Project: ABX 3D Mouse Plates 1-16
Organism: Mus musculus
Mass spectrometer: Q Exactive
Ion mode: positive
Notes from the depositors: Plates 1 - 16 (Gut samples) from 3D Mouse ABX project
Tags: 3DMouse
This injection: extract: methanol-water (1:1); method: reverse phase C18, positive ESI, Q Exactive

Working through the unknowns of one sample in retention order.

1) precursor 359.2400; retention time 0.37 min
60.056 : 10 / 70.066 : 54 = C4H8N+ / 71.069 : 4 / 72.081 : 64 = C4H10N+ / 84.045 : 8 = C4H6NO+ / 84.081 : 44 = C5H10N+ / 86.097 : 100 = C5H12N+ / 87.055 : 4 / 110.071 : 6 = C5H8N3+ / 112.087 : 8 = C5H10N3+ / 115.087 : 6 = C5H11N2O+ / 116.071 : 16 = C5H10NO2+ / 129.102 : 47 / 130.050 : 6 = C5H8NO3+ / 130.087 : 50 = C6H12NO2+ / 141.103 : 4 / 143.118 : 4 / 147.076 : 8 = C5H11N2O3+ / 147.113 : 76 = C6H15N2O2+ / 157.109 : 4 = C6H13N4O+ / 157.134 : 30 = C8H17N2O+ / 158.093 : 11 = C6H12N3O2+ / 175.119 : 51 = C6H15N4O2+ / 185.130 : 7 / 185.165 : 49 = C10H21N2O+ / 186.124 : 4 = C8H16N3O2+ / 200.140 : 7 = C9H18N3O2+ / 213.160 : 10 = C11H21N2O2+ / 225.173 : 6 / 244.166 : 5 = C11H22N3O3+ / 246.182 : 5 = C11H24N3O3+ / 260.197 : 13 = C12H26N3O3+ / 271.176 : 4 = C12H23N4O3+ / 324.203 : 5 = C15H26N5O3+ / 342.215 : 4 / 359.241 : 60 = precursor
What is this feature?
[M+H]+ of C15H30N6O4; a weak lead is alanylleucylarginine, CC(C)CC(NC(=O)C(C)N)C(=O)NC(CCCN=C(N)N)C(=O)O or something close to it. Likely class: Polypeptides. Estimated probability 0.51.
Chance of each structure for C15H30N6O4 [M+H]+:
- 0.06 leucylalanylarginine, CC(C)CC(N)C(=O)NC(C)C(=O)NC(CCCN=C(N)N)C(=O)O
- 0.05 alanylleucylarginine, CC(C)CC(NC(=O)C(C)N)C(=O)NC(CCCN=C(N)N)C(=O)O
- 0.89 not listed

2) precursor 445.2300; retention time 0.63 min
70.066 : 100 = C4H8N+ / 72.081 : 33 = C4H10N+ / 74.060 : 7 = C3H8NO+ / 84.045 : 18 = C4H6NO+ / 84.081 : 20 = C5H10N+ / 86.097 : 66 = C5H12N+ / 87.056 : 9 = C3H7N2O+ / 101.071 : 17 = C4H9N2O+ / 102.055 : 14 = C4H8NO2+ / 116.071 : 8 = C5H10NO2+ / 129.066 : 3 / 129.102 : 31 / 130.086 : 7 = C6H12NO2+ / 143.118 : 8 = C7H15N2O+ / 147.077 : 6 = C5H11N2O3+ / 147.113 : 7 = C6H15N2O2+ / 155.082 : 7 = C7H11N2O2+ / 155.118 : 5 = C8H15N2O+ / 169.134 : 9 = C9H17N2O+ / 171.113 : 6 = C8H15N2O2+ / 173.129 : 6 = C8H17N2O2+ / 175.120 : 3 / 183.113 : 6 = C9H15N2O2+ / 185.092 : 6 = C8H13N2O3+ / 197.129 : 8 = C10H17N2O2+ / 200.103 : 11 = C8H14N3O3+ / 200.139 : 11 = C9H18N3O2+ / 201.087 : 7 = C8H13N2O4+ / 201.124 : 5 = C9H17N2O3+ / 203.102 : 10 = C8H15N2O4+ / 215.140 : 67 = C10H19N2O3+ / 217.119 : 6 = C9H17N2O4+ / 228.134 : 6 = C10H18N3O3+ / 231.098 : 6 = C9H15N2O5+ / 243.110 : 7 = C9H15N4O4+
Which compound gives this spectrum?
Tentative composition C19H33N4O8+. Another ion of the same compound would help confirm this. Estimated probability 0.50.

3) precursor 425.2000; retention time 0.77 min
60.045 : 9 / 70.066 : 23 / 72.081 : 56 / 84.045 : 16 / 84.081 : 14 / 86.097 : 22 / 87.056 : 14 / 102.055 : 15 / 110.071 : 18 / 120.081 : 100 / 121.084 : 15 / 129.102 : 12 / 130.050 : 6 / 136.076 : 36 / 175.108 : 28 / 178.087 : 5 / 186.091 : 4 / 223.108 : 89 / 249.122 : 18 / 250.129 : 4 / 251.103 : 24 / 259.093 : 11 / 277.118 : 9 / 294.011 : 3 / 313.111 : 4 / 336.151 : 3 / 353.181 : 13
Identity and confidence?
By mass alone: 136.076 C8H10NO+, 130.050 C5H8NO3+, 120.081 C8H10N+, 110.071 C5H8N3+, 102.055 C4H8NO2+, 87.056 C3H7N2O+, 86.097 C5H12N+, 84.081 C5H10N+, 84.045 C4H6NO+, 72.081 C4H10N+, 70.066 C4H8N+, 60.045 C2H6NO+.

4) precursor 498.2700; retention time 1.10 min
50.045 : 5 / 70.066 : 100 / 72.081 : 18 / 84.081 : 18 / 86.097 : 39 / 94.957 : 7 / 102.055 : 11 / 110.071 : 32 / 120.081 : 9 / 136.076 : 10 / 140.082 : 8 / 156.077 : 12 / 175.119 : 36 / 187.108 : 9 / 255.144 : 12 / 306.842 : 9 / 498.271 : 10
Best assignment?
By mass alone: 156.077 C6H10N3O2+, 140.082 C6H10N3O+, 136.076 C8H10NO+, 120.081 C8H10N+, 110.071 C5H8N3+, 102.055 C4H8NO2+, 86.097 C5H12N+, 84.081 C5H10N+, 72.081 C4H10N+, 70.066 C4H8N+.

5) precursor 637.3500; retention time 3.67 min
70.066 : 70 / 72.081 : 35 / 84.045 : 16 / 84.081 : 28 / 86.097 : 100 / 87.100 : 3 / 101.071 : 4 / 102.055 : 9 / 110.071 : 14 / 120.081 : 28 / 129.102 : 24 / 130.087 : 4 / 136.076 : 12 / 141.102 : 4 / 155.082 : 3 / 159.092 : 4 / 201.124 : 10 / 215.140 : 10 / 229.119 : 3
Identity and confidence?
By mass alone: 136.076 C8H10NO+, 120.081 C8H10N+, 110.071 C5H8N3+, 102.055 C4H8NO2+, 86.097 C5H12N+, 84.081 C5H10N+, 84.045 C4H6NO+, 72.081 C4H10N+, 70.066 C4H8N+.

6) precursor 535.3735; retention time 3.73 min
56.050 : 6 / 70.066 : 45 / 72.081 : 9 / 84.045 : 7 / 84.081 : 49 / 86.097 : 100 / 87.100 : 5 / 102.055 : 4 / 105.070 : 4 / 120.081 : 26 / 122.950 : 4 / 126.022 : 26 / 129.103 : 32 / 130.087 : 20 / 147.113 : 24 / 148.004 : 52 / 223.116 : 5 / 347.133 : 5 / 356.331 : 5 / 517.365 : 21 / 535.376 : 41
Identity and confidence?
Mass differences fit H2O to 517.365. By mass alone: 147.113 C6H15N2O2+, 130.087 C6H12NO2+, 120.081 C8H10N+, 86.097 C5H12N+, 84.081 C5H10N+, 84.045 C4H6NO+, 72.081 C4H10N+, 70.066 C4H8N+, 56.050 C3H6N+.

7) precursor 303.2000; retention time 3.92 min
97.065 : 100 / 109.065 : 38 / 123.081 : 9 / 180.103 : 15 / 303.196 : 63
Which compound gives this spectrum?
Ranked ion formulas (unconfirmed): C16H31O3S+ (64% of fragment height). By mass alone: 97.065 C6H9O+.

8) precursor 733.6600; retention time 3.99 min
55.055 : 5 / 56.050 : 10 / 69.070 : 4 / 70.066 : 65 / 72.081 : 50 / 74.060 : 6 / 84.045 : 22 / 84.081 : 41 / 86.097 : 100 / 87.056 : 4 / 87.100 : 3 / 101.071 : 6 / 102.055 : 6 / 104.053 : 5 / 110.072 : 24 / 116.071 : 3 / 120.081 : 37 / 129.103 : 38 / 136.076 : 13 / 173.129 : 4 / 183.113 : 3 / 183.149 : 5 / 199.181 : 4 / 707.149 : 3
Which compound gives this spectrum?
Ranked ion formulas (unconfirmed): C49H85N2O2+ (91% of fragment height). By mass alone: 136.076 C8H10NO+, 120.081 C8H10N+, 110.072 C5H8N3+, 102.055 C4H8NO2+, 101.071 C4H9N2O+, 86.097 C5H12N+, 84.081 C5H10N+, 84.045 C4H6NO+, 74.060 C3H8NO+, 72.081 C4H10N+, 70.066 C4H8N+, 56.050 C3H6N+, 55.055 C4H7+.

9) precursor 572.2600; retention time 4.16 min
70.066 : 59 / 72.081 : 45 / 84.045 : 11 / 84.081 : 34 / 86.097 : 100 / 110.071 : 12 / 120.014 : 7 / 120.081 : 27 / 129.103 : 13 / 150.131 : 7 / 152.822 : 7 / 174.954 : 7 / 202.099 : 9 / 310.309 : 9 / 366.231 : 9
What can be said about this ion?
Ranked ion formulas (unconfirmed): C21H42N5O11S+ (88% of fragment height). By mass alone: 120.081 C8H10N+, 110.071 C5H8N3+, 86.097 C5H12N+, 84.081 C5H10N+, 84.045 C4H6NO+, 72.081 C4H10N+, 70.066 C4H8N+.

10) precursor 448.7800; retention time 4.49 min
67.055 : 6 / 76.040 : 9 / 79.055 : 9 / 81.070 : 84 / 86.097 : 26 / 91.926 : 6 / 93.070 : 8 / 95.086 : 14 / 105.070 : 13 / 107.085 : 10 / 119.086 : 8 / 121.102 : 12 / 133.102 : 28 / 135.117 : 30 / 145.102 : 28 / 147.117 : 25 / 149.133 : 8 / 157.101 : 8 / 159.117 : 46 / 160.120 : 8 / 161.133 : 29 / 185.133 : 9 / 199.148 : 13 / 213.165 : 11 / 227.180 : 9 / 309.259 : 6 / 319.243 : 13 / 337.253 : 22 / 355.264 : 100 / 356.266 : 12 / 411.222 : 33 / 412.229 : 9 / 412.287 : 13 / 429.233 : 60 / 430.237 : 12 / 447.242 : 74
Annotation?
By mass alone: 161.133 C12H17+, 159.117 C12H15+, 157.101 C12H13+, 149.133 C11H17+, 147.117 C11H15+, 145.102 C11H13+, 135.117 C10H15+, 133.102 C10H13+, 121.102 C9H13+, 119.086 C9H11+, 107.085 C8H11+, 105.070 C8H9+, 95.086 C7H11+, 93.070 C7H9+, 86.097 C5H12N+, 81.070 C6H9+, 79.055 C6H7+, 76.040 C2H6NO2+, 67.055 C5H7+.

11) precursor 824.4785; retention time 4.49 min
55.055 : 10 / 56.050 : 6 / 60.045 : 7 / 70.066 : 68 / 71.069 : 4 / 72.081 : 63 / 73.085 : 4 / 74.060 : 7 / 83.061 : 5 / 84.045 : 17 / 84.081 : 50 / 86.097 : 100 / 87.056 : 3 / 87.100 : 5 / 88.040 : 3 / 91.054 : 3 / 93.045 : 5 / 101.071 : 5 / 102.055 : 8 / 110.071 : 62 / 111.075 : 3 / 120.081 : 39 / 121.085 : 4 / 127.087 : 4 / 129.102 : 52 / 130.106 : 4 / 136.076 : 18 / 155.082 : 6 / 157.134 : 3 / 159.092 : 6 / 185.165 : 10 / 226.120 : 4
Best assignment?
By mass alone: 159.092 C10H11N2+, 155.082 C7H11N2O2+, 136.076 C8H10NO+, 120.081 C8H10N+, 110.071 C5H8N3+, 102.055 C4H8NO2+, 101.071 C4H9N2O+, 86.097 C5H12N+, 84.081 C5H10N+, 84.045 C4H6NO+, 83.061 C4H7N2+, 74.060 C3H8NO+, 72.081 C4H10N+, 70.066 C4H8N+, 60.045 C2H6NO+, 56.050 C3H6N+, 55.055 C4H7+.

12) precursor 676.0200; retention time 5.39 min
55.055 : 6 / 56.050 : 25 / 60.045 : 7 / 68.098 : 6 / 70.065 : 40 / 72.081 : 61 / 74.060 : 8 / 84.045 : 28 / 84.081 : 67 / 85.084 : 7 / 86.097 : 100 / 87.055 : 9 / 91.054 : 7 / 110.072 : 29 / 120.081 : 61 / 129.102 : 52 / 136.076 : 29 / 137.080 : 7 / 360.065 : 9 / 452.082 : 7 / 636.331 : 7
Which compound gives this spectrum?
By mass alone: 136.076 C8H10NO+, 120.081 C8H10N+, 110.072 C5H8N3+, 91.054 C7H7+, 87.055 C3H7N2O+, 86.097 C5H12N+, 84.081 C5H10N+, 84.045 C4H6NO+, 74.060 C3H8NO+, 72.081 C4H10N+, 70.065 C4H8N+, 60.045 C2H6NO+, 56.050 C3H6N+, 55.055 C4H7+.

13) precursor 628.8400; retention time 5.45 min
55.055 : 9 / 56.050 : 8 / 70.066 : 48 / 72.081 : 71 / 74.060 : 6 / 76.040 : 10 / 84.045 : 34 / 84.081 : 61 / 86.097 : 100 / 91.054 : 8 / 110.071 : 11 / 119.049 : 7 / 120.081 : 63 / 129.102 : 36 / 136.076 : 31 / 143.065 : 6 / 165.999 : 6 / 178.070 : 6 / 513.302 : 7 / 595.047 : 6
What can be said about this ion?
By mass alone: 136.076 C8H10NO+, 120.081 C8H10N+, 110.071 C5H8N3+, 91.054 C7H7+, 86.097 C5H12N+, 84.081 C5H10N+, 84.045 C4H6NO+, 76.040 C2H6NO2+, 74.060 C3H8NO+, 72.081 C4H10N+, 70.066 C4H8N+, 56.050 C3H6N+, 55.055 C4H7+.

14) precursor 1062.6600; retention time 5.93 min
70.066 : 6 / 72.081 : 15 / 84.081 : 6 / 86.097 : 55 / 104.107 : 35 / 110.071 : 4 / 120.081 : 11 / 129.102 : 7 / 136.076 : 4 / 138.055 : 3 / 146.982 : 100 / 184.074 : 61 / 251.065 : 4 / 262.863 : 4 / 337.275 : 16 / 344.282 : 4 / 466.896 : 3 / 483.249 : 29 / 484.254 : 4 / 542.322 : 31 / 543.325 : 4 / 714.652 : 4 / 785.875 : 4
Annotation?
Tentative composition C52H100N2NaO14P2+. The selected precursor is its M+1 isotope peak. Estimated probability 0.87.

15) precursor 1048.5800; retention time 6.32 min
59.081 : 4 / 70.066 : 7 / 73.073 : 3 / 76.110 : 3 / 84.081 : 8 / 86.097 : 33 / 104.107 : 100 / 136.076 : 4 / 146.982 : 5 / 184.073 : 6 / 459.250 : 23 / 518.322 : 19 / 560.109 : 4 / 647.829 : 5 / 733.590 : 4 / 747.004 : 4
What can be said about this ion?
By mass alone: 104.107 C5H14NO+, 86.097 C5H12N+, 84.081 C5H10N+, 70.066 C4H8N+.

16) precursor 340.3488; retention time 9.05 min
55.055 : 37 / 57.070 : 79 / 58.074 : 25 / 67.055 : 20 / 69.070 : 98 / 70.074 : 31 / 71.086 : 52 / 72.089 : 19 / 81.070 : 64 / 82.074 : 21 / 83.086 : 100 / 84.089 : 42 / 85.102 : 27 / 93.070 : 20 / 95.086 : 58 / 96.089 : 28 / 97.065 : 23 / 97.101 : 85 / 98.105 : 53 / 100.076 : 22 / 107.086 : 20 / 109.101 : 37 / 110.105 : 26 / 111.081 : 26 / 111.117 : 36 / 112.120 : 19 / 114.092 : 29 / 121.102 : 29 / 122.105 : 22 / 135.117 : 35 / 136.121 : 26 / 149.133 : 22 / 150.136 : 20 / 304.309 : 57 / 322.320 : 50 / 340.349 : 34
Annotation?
By mass alone: 135.117 C10H15+, 121.102 C9H13+, 114.092 C6H12NO+, 111.117 C8H15+, 111.081 C7H11O+, 109.101 C8H13+, 107.086 C8H11+, 100.076 C5H10NO+, 97.101 C7H13+, 97.065 C6H9O+, 95.086 C7H11+, 93.070 C7H9+, 85.102 C6H13+, 83.086 C6H11+, 81.070 C6H9+, 71.086 C5H11+, 69.070 C5H9+, 67.055 C5H7+, 57.070 C4H9+, 55.055 C4H7+.
